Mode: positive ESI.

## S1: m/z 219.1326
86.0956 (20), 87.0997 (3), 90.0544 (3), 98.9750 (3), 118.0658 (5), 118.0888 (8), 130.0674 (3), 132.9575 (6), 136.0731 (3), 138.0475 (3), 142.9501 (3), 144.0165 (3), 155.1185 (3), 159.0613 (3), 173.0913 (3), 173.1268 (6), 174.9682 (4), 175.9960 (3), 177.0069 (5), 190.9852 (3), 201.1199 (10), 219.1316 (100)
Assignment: Ion C9H19N2O4+, likely [M+H]+ of C9H18N2O4; structure open. Observed at 30 s.

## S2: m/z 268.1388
110.0313 (6), 110.0705 (23), 121.0162 (6), 132.1015 (36, C6H14NO2+), 136.0755 (5, C8H10NO+), 136.9936 (5), 137.0438 (100, C4H9O5+), 138.0496 (8), 141.9845 (5), 148.1039 (4), 149.0978 (5), 149.1364 (5), 150.9248 (4), 156.0706 (5), 156.9803 (5), 181.1080 (5), 195.0384 (6), 204.0328 (4), 210.9328 (5), 249.1855 (4), 249.2609 (9), 251.1289 (6)
Assignment: Ion formula probably C10H22NO7+. This ion alone may not settle the call. Confidence 0.55. Observed at 33 s.

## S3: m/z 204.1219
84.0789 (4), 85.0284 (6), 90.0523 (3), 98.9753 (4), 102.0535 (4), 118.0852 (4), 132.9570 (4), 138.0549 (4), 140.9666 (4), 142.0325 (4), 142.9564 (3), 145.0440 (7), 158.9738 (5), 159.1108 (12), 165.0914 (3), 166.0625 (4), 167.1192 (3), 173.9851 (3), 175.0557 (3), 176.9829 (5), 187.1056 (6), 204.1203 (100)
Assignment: The ion is C9H18NO4+. This scan alone may not settle the call. Observed at 24 s.

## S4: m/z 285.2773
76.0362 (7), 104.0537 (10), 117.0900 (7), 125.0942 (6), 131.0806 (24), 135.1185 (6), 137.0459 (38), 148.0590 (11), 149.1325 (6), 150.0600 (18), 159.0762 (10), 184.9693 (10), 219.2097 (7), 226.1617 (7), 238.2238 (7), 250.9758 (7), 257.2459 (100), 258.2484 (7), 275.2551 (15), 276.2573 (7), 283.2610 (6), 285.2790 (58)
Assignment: [M+H]+ of C18H36O2; a weak lead is ethyl hexadecanoate, CCCCCCCCCCCCCCCC(=O)OCC or something close to it. Observed at 26 s.

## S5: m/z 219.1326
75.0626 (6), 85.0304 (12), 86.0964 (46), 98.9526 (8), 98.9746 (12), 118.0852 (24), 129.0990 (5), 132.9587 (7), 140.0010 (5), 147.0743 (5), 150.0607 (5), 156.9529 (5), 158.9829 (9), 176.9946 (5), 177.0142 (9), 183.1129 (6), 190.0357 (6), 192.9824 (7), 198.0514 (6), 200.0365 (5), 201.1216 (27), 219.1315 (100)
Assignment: Ion C9H19N2O4+, likely [M+H]+ of C9H18N2O4; structure open. Observed at 32 s.

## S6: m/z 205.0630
76.0200 (3, C2H6NS+), 84.0801 (4, C5H10N+), 85.0097 (3, C4H5S+), 98.9752 (3), 102.0370 (23, C4H8NS+), 102.0550 (17, C4H8NO2+), 116.0160 (3, C4H6NOS+), 126.0562 (3), 139.9995 (3), 144.0088 (3), 144.0659 (4, C6H10NO3+), 158.0119 (5), 159.0292 (3), 159.1109 (3), 162.0215 (5, C5H8NO3S+), 165.0151 (3), 176.9844 (5), 177.0060 (4), 187.1093 (4), 188.0354 (9, C7H10NO3S+), 195.0154 (3), 205.0626 (100, precursor)
Assignment: Ion C7H13N2O3S+, likely [M+H]+ of C7H12N2O3S; structure open. Confidence 0.81. Observed at 37 s.

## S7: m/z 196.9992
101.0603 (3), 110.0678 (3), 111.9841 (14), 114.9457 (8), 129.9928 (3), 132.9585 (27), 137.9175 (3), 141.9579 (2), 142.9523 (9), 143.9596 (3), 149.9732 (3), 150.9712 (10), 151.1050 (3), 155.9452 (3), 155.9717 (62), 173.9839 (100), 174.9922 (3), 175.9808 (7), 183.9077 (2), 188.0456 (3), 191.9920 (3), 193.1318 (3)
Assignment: Reads as inorganic or metal-containing ion. Confidence 0.80. Observed at 37 s.

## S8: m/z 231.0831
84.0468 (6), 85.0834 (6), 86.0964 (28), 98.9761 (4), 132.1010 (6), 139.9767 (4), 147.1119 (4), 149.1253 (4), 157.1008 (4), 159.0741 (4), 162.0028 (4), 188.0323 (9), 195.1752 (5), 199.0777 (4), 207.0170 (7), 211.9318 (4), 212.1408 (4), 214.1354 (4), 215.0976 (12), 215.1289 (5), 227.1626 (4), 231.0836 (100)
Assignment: By mass alone: 157.1008 C12H13+. Observed at 34 s.

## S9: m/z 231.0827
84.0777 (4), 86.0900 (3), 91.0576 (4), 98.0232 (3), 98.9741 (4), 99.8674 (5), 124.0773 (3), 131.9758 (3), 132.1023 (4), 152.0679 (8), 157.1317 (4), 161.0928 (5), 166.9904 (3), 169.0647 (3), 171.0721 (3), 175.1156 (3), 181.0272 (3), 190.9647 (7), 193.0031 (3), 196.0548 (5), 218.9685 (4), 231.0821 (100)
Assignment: Ion formula probably C8H16NaO6+. This ion alone may not settle the call. Observed at 28 s.

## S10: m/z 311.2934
79.0537 (8, C6H7+), 81.0700 (9, C6H9+), 83.0854 (19, C6H11+), 85.1016 (10, C6H13+), 93.0699 (15, C7H9+), 95.0846 (15, C7H11+), 97.1001 (14, C7H13+), 111.1140 (10), 121.0986 (14), 125.1306 (10, C9H17+), 135.1162 (14, C10H15+), 136.0707 (8), 143.1420 (8, C9H19O+), 149.1300 (15), 151.1479 (10, C11H19+), 163.1466 (11, C12H19+), 245.2249 (19, C18H29+), 247.2403 (31, C18H31+), 263.2356 (21, C18H31O+), 265.2508 (51, C18H33O+), 266.2537 (11), 311.2928 (100, precursor)
Assignment: Probably FA 18:1 ethyl ester, C20H38O2, as [M+H]+. Confidence 0.88. Observed at 26 s.

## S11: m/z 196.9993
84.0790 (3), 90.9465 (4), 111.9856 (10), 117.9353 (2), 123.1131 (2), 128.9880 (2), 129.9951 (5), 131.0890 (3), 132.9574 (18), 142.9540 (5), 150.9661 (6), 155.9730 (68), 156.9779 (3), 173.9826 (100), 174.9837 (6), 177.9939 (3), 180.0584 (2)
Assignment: Reads as inorganic or metal-containing ion. Confidence 0.80. Observed at 38 s.

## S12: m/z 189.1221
85.0125 (3), 107.0500 (3, C7H7O+), 113.9599 (3), 114.9644 (3), 115.9623 (3), 118.0858 (32, C5H12NO2+), 119.0757 (3), 119.0927 (3), 124.0387 (3), 126.0911 (5, C7H12NO+), 130.0497 (8, C5H8NO3+), 142.0705 (3), 142.0852 (3, C7H12NO2+), 143.1168 (18, C7H15N2O+), 144.1231 (5), 144.9588 (3), 147.9886 (3), 160.0362 (5), 166.0966 (4), 171.1125 (3, C8H15N2O2+), 179.1164 (6), 189.1226 (100, precursor)
Assignment: Ion C8H17N2O3+, likely [M+H]+ of C8H16N2O3; structure open. Confidence 0.83. Observed at 27 s.

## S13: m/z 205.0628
85.0110 (4, C4H5S+), 98.9745 (4), 101.1106 (2), 102.0370 (22, C4H8NS+), 102.0544 (17, C4H8NO2+), 116.0163 (5, C4H6NOS+), 120.0830 (3), 140.0001 (3), 144.0118 (2, C5H6NO2S+), 158.9992 (2), 161.0728 (2, C6H13N2OS+), 162.0235 (2), 176.0240 (2), 176.9857 (5), 181.0303 (3), 186.0709 (4), 187.1058 (2), 188.0389 (2), 190.1341 (3), 191.0398 (2), 193.1340 (3), 205.0628 (100, precursor)
Assignment: Ion C7H13N2O3S+, likely [M+H]+ of C7H12N2O3S; structure open. Confidence 0.82. Observed at 38 s.

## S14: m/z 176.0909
84.0435 (29, C4H6NO+), 102.0414 (2), 102.0535 (2, C4H8NO2+), 104.0718 (2), 116.9865 (3), 118.0869 (11, C5H12NO2+), 128.9825 (2), 129.1040 (10), 130.0483 (36, C5H8NO3+), 130.0856 (52, C6H12NO2+), 131.0288 (3), 131.0573 (5), 131.0848 (3), 133.9773 (3), 146.9948 (2), 147.1105 (2), 148.0596 (2, C5H10NO4+), 150.9715 (4), 157.0976 (2), 159.0669 (10), 166.9451 (2), 176.0909 (100, precursor)
Assignment: [M+H]+ of C7H13NO4; best candidate, uncertain: Poly(gamma-ethyl L-glutamate), CCOC(=O)CCC(N)C(=O)O. Class: Carboxylic acids and derivatives. Confidence 0.56. Observed at 32 s.
Structure candidates for C7H13NO4 [M+H]+, most likely first: Poly(gamma-ethyl L-glutamate), CCOC(=O)CCC(N)C(=O)O, p=0.56; 2-(ethylamino)pentanedioic acid, CCNC(CCC(=O)O)C(=O)O, p=0.04; 4-amino-5-ethoxy-5-oxopentanoic acid, CCOC(=O)C(N)CCC(=O)O, p=0.03; not listed, p=0.37

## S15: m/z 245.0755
84.0816 (8, C5H10N+), 86.0965 (16), 87.0989 (5), 95.0245 (4), 113.0344 (100, C4H5N2O2+), 135.1103 (4), 147.1190 (4), 155.9774 (3), 159.0034 (5, C4H3N2O5+), 171.0857 (4), 177.0038 (5), 182.1038 (4), 183.1201 (5), 191.1122 (4), 195.0127 (4), 195.0938 (4), 198.1357 (4), 202.9951 (4), 209.0816 (3), 228.1327 (7), 229.1133 (13), 234.9886 (4)
Assignment: Ion C9H13N2O6+, likely [M+H]+ of C9H12N2O6; structure open. Confidence 0.85. Observed at 36 s.

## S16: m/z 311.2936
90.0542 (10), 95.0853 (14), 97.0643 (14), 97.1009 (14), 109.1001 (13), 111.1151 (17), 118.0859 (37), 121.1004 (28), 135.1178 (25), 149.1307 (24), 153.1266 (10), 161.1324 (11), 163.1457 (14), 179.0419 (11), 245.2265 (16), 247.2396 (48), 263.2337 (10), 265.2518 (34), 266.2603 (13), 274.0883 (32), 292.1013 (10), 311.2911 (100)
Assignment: Ion C20H39O2+, likely [M+H]+ of C20H38O2; structure open. Observed at 21 s.

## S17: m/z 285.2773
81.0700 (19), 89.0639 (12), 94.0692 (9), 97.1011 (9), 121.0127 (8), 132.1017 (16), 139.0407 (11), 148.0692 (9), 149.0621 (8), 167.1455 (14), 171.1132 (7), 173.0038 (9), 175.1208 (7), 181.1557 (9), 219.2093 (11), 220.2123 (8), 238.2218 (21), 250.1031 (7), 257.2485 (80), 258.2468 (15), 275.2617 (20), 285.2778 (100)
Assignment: Ion formula probably C18H37O2+. Observed at 29 s.

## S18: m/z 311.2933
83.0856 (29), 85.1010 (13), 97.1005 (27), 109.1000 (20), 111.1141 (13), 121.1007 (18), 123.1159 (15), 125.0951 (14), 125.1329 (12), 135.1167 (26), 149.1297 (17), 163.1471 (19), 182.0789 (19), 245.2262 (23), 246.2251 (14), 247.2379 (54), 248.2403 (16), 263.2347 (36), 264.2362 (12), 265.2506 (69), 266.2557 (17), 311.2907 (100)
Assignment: Neutral losses: C2H6O to 265.2506. By mass alone: 125.1329 C9H17+, 123.1159 C9H15+, 97.1005 C7H13+, 85.1010 C6H13+, 83.0856 C6H11+. Observed at 24 s.

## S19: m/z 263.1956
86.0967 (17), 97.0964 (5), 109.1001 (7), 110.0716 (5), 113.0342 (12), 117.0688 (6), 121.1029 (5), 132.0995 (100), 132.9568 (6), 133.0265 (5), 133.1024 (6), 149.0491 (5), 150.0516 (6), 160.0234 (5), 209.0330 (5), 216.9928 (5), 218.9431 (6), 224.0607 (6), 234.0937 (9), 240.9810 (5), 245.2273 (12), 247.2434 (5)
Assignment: Ion formula probably C12H27N2O4+. Some main peaks are unassigned, so the spectrum may be mixed. Observed at 38 s.

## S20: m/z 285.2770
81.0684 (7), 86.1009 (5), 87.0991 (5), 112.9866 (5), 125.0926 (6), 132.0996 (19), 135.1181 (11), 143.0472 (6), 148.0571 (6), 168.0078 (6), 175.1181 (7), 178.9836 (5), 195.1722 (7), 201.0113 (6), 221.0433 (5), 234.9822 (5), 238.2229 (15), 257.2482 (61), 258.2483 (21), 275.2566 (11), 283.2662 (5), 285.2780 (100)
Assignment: Ion formula probably C18H37O2+. Observed at 30 s.

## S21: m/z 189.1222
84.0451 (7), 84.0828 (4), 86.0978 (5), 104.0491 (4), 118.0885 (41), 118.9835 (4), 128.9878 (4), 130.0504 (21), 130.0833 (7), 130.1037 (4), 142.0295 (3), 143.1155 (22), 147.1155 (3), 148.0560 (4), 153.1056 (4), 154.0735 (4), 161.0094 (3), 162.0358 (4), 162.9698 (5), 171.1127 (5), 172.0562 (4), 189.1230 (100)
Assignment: The ion is C8H17N2O3+. This scan alone may not settle the call. Observed at 28 s.

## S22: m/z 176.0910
84.0439 (29, C4H6NO+), 98.9788 (2), 102.0514 (2), 116.9849 (5), 118.0872 (3), 129.1019 (9), 130.0231 (3), 130.0489 (52, C5H8NO3+), 130.0857 (39, C6H12NO2+), 131.0335 (2), 131.0529 (1), 133.0943 (1), 134.9851 (1), 139.0784 (4), 140.0208 (2), 147.9859 (1), 156.9818 (1), 157.0946 (2), 159.0719 (5), 160.0754 (2), 168.0866 (2), 176.0905 (100, precursor)
Assignment: Ion C7H14NO4+, likely [M+H]+ of C7H13NO4; structure open. Class: Carboxylic acids and derivatives. Confidence 0.84. Observed at 30 s.
Structure candidates for C7H13NO4 [M+H]+, most likely first: Poly(gamma-ethyl L-glutamate), CCOC(=O)CCC(N)C(=O)O, p=0.17; not listed, p=0.83

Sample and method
Organism: Mus musculus
Instrument: maXis
Study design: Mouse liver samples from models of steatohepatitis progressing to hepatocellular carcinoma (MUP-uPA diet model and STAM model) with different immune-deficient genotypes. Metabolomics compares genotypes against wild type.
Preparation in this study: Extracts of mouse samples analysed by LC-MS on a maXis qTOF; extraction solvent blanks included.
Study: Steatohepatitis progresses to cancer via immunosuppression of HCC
